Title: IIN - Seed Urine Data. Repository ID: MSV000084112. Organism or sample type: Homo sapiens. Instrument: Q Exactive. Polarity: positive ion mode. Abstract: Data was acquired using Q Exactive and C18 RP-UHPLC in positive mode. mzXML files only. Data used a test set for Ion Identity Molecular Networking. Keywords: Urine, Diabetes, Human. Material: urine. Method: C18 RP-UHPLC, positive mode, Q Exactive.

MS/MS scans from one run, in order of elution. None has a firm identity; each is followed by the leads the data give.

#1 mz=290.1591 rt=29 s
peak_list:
  60.081: 24  # C3H10N+
  85.028: 100  # C4H5O2+
  101.060: 19  # C5H9O2+
  111.044: 19  # C6H7O2+
  129.054: 37  # C6H9O3+
  144.102: 7  # C7H14NO2+
  147.065: 7  # C6H11O4+
  213.076: 14  # C10H13O5+ loss of C3H11NO
  231.086: 30  # C10H15O6+ loss of C3H9N
  290.159: 84  # precursor
Result: A weak lead: CAR 6:1;O2, C13H23NO6, [M+H]+. (p = 0.74)

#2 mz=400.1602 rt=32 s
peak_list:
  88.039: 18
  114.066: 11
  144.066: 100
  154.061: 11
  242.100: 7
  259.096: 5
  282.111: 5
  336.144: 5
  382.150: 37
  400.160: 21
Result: Neutral losses: H2O to 382.150. By mass alone: 154.061 C6H8N3O2+, 144.066 C6H10NO3+, 114.066 C4H8N3O+, 88.039 C3H6NO2+. Candidate ion formulas, none certain: C19H22N5O5+, score 0.21.

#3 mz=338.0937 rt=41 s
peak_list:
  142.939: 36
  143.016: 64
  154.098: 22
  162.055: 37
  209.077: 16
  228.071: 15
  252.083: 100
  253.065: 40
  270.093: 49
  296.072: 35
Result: By mass alone: 154.098 C7H12N3O+.
